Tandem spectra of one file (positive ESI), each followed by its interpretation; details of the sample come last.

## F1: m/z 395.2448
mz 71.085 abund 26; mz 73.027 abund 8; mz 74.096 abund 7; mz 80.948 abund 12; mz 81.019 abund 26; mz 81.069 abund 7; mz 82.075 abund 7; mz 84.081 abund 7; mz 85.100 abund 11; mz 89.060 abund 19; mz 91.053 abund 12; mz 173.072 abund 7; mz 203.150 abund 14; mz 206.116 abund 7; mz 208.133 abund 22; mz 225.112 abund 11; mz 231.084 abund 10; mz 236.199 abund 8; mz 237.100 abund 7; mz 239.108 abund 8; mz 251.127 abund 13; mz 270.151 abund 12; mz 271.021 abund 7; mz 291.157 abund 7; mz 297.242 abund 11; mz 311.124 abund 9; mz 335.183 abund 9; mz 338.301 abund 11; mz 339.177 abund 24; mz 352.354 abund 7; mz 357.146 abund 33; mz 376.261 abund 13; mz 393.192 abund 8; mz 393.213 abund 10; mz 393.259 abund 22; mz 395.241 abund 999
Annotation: Fragments with one fitting formula: 89.060 C4H9O2+, 84.081 C5H10N+, 74.096 C4H12N+. Possible markers: 89.060 (polyethylene glycol unit), 84.081 (lysine or pipecolate immonium). tR 44.3 min.

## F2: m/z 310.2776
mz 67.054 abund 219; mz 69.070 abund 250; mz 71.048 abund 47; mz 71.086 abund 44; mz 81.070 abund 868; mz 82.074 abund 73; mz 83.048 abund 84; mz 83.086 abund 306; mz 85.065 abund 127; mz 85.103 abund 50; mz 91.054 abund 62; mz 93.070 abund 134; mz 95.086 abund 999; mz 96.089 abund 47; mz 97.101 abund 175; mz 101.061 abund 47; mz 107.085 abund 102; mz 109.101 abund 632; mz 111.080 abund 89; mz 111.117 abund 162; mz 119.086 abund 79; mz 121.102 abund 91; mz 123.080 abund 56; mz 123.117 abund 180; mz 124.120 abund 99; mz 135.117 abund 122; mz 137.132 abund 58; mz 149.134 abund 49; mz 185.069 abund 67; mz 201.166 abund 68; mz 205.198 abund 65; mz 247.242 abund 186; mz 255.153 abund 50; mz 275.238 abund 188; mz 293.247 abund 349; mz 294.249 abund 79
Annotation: Likely formula C19H32O2 ([M+NH4]+, ion C19H36NO2+). Estimated probability 0.84. tR 43.7 min.
Annotated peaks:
293.247 C19H33O2+ loss of NH3
247.242 C18H31+ loss of CH5NO2
137.132 C10H17+
135.117 C10H15+
123.117 C9H15+
123.080 C8H11O+
121.102 C9H13+
119.086 C9H11+
111.117 C8H15+
111.080 C7H11O+
109.101 C8H13+
107.085 C8H11+
97.101 C7H13+
95.086 C7H11+
93.070 C7H9+
91.054 C7H7+
85.065 C5H9O+
83.086 C6H11+
83.048 C5H7O+
81.070 C6H9+
71.086 C5H11+
69.070 C5H9+
67.054 C5H7+

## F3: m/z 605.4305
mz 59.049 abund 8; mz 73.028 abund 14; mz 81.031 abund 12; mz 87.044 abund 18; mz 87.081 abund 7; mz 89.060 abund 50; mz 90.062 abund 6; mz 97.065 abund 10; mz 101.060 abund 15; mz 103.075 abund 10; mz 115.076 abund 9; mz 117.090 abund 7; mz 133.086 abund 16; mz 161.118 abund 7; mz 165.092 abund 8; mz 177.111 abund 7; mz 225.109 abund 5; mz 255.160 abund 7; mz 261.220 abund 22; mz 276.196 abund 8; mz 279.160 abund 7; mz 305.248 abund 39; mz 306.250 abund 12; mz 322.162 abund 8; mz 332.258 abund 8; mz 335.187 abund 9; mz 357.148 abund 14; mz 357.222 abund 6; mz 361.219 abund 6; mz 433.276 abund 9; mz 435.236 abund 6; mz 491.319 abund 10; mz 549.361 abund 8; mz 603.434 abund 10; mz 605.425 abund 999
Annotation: Tentatively Polidocanol, CCCCCCCCCCCCOCCOCCOCCOCCOCCOCCOCCOCCOCCO or a related isomer (C30H62O10, [M+Na]+). Estimated probability 0.58. tR 43.8 min.
Annotated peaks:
605.425 C30H62NaO10+ (precursor)
549.361 C26H54NaO10+ loss of C4H8
491.319 C23H48NaO9+
433.276 C20H42NaO8+
361.219 C16H34NaO7+
305.248 C20H33O2+
279.160 C16H23O4+
255.160 C14H23O4+
161.118 C8H17O3+
133.086 C6H13O3+
117.090 C6H13O2+
115.076 C6H11O2+
103.075 C5H11O2+
101.060 C5H9O2+
97.065 C6H9O+
89.060 C4H9O2+
87.081 C5H11O+
87.044 C4H7O2+
81.031 C3H6NaO+
73.028 C3H5O2+
59.049 C3H7O+
Chance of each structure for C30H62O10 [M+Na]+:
Polidocanol, CCCCCCCCCCCCOCCOCCOCCOCCOCCOCCOCCOCCOCCO (58%)
none of these (42%)

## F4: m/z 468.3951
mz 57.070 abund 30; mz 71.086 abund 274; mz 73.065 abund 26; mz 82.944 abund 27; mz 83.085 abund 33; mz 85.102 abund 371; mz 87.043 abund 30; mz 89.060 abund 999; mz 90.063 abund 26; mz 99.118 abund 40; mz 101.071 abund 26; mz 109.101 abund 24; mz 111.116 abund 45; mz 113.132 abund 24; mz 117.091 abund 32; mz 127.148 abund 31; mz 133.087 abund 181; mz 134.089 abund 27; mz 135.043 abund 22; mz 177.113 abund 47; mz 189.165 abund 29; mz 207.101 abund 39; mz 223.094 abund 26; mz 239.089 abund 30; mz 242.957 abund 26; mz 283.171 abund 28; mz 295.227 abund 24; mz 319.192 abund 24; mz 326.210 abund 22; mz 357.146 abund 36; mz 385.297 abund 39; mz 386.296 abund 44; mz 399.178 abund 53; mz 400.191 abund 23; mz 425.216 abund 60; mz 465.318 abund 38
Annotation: Tentatively Hexaethylene glycol monododecyl ether, CCCCCCCCCCCCOCCOCCOCCOCCOCCOCCO or a related isomer (C24H50O7, [M+NH4]+). Likely class: Organooxygen compounds. Estimated probability 0.53. tR 44.4 min.
Annotated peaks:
111.116 C8H15+
85.102 C6H13+
71.086 C5H11+
Chance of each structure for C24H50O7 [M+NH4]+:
Hexaethylene glycol monododecyl ether, CCCCCCCCCCCCOCCOCCOCCOCCOCCOCCO (53%)
none of these (47%)

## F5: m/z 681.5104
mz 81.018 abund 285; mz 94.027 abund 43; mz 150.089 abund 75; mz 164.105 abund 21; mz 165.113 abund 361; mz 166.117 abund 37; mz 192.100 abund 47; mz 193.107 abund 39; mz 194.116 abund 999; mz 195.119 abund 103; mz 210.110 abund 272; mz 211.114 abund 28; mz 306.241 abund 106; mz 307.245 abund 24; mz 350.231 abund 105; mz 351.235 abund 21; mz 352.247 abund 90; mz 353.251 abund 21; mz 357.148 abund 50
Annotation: Best ion formula, uncertain: C36H70N2NaO8+. This ion alone may not settle the call. Estimated probability 0.73. tR 43.9 min.
Annotated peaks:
352.247 C18H35NNaO4+
350.231 C18H33NNaO4+
306.241 C17H33NNaO2+
210.110 C9H17NNaO3+
194.116 C9H17NNaO2+
192.100 C9H15NNaO2+
165.113 C7H17O4+
150.089 C7H13NNaO+
94.027 C3H5NNaO+
81.018 CH5O4+

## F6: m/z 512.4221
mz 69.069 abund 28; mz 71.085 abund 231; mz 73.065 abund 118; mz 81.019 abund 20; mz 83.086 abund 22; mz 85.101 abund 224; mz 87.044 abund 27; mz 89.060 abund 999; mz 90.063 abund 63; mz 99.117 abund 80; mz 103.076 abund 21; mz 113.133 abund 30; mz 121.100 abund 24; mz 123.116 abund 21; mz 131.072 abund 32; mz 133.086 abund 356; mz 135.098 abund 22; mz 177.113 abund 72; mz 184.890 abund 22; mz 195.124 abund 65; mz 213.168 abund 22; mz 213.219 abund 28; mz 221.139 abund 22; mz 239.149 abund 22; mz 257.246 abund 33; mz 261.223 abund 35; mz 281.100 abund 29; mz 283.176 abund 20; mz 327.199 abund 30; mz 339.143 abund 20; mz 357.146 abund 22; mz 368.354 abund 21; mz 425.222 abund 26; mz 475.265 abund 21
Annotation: Tentatively Dodecylheptaglycol, CCCCCCCCCCCCOCCOCCOCCOCCOCCOCCOCCO or a related isomer (C26H54O8, [M+NH4]+). Likely class: Organooxygen compounds. Estimated probability 0.50. tR 44.3 min.
Annotated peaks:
177.113 C8H17O4+
133.086 C6H13O3+
99.117 C7H15+
89.060 C4H9O2+
85.101 C6H13+
73.065 C4H9O+
71.085 C5H11+
Chance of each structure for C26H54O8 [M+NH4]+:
Dodecylheptaglycol, CCCCCCCCCCCCOCCOCCOCCOCCOCCOCCOCCO (50%)
none of these (50%)

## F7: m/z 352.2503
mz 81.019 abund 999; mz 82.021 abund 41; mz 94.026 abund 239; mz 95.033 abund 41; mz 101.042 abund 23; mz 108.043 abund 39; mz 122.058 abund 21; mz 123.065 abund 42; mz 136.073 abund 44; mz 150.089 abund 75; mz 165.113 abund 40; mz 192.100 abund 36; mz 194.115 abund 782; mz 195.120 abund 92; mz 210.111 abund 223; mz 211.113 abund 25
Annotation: Likely formula C18H35NO4 ([M+Na]+, ion C18H35NNaO4+). Estimated probability 0.76. tR 43.8 min.
Annotated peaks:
210.111 C9H17NNaO3+
194.115 C9H17NNaO2+
165.113 C7H17O4+
150.089 C7H13NNaO+
136.073 C6H11NNaO+
123.065 C4H11O4+
95.033 C2H7O4+
94.026 C3H5NNaO+
81.019 CH5O4+
Chance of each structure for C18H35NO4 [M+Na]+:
CCCCCCCCC1OOC(CCCCCCCC(N)=O)O1 (in silico) (19%)
none of these (81%)

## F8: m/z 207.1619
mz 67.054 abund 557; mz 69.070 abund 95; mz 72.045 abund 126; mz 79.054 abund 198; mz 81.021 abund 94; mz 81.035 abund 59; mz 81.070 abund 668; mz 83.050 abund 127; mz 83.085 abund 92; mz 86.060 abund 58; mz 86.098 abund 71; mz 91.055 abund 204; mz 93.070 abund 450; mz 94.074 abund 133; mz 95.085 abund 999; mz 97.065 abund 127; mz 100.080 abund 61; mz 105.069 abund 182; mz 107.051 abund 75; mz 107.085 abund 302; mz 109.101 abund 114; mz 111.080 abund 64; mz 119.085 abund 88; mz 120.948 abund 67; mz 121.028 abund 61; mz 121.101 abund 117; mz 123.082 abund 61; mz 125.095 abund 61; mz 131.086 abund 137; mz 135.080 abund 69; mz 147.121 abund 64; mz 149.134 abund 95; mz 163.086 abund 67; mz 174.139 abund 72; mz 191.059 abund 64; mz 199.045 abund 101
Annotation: Unknown. tR 44.0 min.

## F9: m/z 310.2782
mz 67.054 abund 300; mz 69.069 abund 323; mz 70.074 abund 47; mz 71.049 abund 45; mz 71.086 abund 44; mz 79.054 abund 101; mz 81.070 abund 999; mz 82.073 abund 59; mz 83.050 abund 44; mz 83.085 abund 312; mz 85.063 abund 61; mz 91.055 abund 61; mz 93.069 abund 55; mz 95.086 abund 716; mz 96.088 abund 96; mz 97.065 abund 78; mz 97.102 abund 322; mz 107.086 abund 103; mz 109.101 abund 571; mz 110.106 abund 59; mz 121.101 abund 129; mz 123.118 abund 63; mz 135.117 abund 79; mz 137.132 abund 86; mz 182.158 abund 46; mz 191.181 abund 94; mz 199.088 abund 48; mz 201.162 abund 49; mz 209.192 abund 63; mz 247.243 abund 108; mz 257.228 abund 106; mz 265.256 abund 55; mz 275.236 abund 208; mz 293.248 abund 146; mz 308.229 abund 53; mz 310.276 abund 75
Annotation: Likely formula C19H32O2 ([M+NH4]+, ion C19H36NO2+). Estimated probability 0.84. tR 43.8 min.
Annotated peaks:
310.276 C19H36NO2+ (precursor)
293.248 C19H33O2+ loss of NH3
275.236 C19H31O+ loss of H2O + NH3
247.243 C18H31+ loss of CH5NO2
137.132 C10H17+
135.117 C10H15+
121.101 C9H13+
109.101 C8H13+
107.086 C8H11+
97.102 C7H13+
97.065 C6H9O+
95.086 C7H11+
93.069 C7H9+
91.055 C7H7+
83.085 C6H11+
83.050 C5H7O+
81.070 C6H9+
79.054 C6H7+
71.086 C5H11+
71.049 C4H7O+
69.069 C5H9+
67.054 C5H7+

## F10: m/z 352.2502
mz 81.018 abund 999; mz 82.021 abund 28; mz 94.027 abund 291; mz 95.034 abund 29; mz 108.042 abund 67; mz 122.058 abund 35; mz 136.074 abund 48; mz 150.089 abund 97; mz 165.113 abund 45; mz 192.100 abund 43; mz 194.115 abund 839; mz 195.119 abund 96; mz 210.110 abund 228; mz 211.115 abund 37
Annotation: Likely formula C18H35NO4 ([M+Na]+, ion C18H35NNaO4+). Estimated probability 0.77. tR 43.8 min.
Annotated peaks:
210.110 C9H17NNaO3+
194.115 C9H17NNaO2+
192.100 C9H15NNaO2+
165.113 C7H17O4+
150.089 C7H13NNaO+
136.074 C6H11NNaO+
108.042 C4H7NNaO+
94.027 C3H5NNaO+
81.018 CH5O4+
Chance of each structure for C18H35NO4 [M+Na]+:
CCCCCCCCC1OOC(CCCCCCCC(N)=O)O1 (in silico) (19%)
none of these (81%)

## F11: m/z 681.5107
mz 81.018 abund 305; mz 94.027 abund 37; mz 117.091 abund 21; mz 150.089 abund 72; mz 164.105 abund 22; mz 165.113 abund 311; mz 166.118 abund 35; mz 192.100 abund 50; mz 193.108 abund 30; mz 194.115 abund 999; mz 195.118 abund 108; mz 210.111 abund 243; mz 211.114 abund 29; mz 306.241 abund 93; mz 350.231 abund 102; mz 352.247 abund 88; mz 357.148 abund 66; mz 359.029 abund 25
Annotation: Best ion formula, uncertain: C36H70N2NaO8+. This ion alone may not settle the call. Estimated probability 0.70. tR 43.9 min.
Annotated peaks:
352.247 C18H35NNaO4+
350.231 C18H33NNaO4+
306.241 C17H33NNaO2+
210.111 C9H17NNaO3+
194.115 C9H17NNaO2+
192.100 C9H15NNaO2+
165.113 C7H17O4+
150.089 C7H13NNaO+
81.018 CH5O4+

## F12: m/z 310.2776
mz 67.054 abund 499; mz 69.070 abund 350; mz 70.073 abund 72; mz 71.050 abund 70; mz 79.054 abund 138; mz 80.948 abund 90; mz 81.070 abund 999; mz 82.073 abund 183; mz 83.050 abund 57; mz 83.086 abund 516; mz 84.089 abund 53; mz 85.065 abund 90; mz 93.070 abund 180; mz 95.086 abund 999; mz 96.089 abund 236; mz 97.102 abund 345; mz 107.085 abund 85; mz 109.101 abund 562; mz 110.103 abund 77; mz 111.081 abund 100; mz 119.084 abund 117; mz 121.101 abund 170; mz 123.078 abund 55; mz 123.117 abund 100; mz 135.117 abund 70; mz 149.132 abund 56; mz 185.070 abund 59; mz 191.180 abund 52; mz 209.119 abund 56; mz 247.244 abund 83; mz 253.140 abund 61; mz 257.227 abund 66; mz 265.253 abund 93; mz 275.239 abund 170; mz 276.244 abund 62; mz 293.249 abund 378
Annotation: Likely formula C19H32O2 ([M+NH4]+, ion C19H36NO2+). Estimated probability 0.85. tR 43.7 min.
Annotated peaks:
265.253 C18H33O+ loss of CH3NO
257.227 C19H29+ loss of 2 H2O + NH3
191.180 C14H23+
135.117 C10H15+
123.117 C9H15+
121.101 C9H13+
111.081 C7H11O+
109.101 C8H13+
107.085 C8H11+
97.102 C7H13+
95.086 C7H11+
93.070 C7H9+
85.065 C5H9O+
83.086 C6H11+
83.050 C5H7O+
81.070 C6H9+
79.054 C6H7+
71.050 C4H7O+
69.070 C5H9+
67.054 C5H7+

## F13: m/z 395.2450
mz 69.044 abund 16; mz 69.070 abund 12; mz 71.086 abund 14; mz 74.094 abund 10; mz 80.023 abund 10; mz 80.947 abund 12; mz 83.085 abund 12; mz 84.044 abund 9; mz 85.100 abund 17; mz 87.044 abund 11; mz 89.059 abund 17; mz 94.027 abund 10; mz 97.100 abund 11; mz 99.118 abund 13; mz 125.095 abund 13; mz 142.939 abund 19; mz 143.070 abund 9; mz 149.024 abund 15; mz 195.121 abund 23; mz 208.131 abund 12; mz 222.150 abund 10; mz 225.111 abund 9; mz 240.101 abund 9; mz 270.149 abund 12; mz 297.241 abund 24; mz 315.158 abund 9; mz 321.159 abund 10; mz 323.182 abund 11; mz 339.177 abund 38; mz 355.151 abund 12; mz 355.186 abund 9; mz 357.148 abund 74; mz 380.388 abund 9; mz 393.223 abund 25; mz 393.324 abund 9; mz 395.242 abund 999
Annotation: Fragments with one fitting formula: 89.059 C4H9O2+, 87.044 C4H7O2+, 83.085 C6H11+, 71.086 C5H11+, 69.070 C5H9+. Possible markers: 89.059 (polyethylene glycol unit). tR 44.3 min.

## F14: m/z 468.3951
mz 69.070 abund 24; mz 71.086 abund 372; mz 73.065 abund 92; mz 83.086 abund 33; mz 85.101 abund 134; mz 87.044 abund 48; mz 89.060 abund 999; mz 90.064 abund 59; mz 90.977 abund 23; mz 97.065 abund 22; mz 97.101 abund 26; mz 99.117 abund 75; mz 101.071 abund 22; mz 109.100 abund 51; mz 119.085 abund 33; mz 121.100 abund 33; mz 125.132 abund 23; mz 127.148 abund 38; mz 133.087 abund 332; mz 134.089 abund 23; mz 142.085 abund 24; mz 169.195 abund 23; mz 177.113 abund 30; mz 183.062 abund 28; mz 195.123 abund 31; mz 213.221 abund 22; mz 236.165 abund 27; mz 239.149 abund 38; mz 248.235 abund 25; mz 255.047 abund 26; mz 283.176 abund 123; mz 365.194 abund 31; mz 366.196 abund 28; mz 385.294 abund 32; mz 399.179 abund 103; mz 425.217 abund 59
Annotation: Tentatively Hexaethylene glycol monododecyl ether, CCCCCCCCCCCCOCCOCCOCCOCCOCCOCCO or a related isomer (C24H50O7, [M+NH4]+). Likely class: Organooxygen compounds. Estimated probability 0.52. tR 44.4 min.
Annotated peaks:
283.176 C12H27O7+
109.100 C8H13+
99.117 C7H15+
87.044 C4H7O2+
85.101 C6H13+
73.065 C4H9O+
71.086 C5H11+
Chance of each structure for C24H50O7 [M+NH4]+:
Hexaethylene glycol monododecyl ether, CCCCCCCCCCCCOCCOCCOCCOCCOCCOCCO (52%)
none of these (48%)

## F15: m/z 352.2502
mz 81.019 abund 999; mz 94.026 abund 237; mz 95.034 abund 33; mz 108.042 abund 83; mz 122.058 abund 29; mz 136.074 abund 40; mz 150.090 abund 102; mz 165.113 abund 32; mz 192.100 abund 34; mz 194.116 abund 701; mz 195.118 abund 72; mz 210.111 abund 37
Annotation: Likely formula C18H35NO4 ([M+Na]+, ion C18H35NNaO4+). Estimated probability 0.77. tR 44.5 min.
Annotated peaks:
194.116 C9H17NNaO2+
150.090 C7H13NNaO+
108.042 C4H7NNaO+
94.026 C3H5NNaO+
81.019 CH5O4+
Chance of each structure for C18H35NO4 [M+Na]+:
CCCCCCCCC1OOC(CCCCCCCC(N)=O)O1 (in silico) (19%)
none of these (81%)

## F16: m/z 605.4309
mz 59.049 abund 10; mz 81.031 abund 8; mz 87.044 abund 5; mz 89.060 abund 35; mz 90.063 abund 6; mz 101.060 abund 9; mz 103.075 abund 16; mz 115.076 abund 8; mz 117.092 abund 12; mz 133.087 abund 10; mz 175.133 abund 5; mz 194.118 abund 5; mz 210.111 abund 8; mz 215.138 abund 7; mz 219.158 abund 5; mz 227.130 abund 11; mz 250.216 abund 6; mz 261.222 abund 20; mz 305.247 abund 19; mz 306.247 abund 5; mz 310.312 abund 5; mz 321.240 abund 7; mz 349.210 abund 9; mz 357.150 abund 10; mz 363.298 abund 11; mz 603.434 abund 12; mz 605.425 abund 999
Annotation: [M+Na]+ of C30H62O10; probably Polidocanol, CCCCCCCCCCCCOCCOCCOCCOCCOCCOCCOCCOCCOCCO or a near isomer. This scan alone may not settle the call. Estimated probability 0.83. tR 43.8 min.
Annotated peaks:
605.425 C30H62NaO10+ (precursor)
305.247 C20H33O2+
261.222 C18H29O+
175.133 C9H19O3+
133.087 C6H13O3+
117.092 C6H13O2+
115.076 C6H11O2+
103.075 C5H11O2+
101.060 C5H9O2+
89.060 C4H9O2+
87.044 C4H7O2+
81.031 C3H6NaO+
59.049 C3H7O+

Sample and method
MS platform: maXis
Preparation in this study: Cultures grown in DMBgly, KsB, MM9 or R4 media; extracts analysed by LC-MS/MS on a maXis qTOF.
Run type: medium control
Medium: MM9
Study: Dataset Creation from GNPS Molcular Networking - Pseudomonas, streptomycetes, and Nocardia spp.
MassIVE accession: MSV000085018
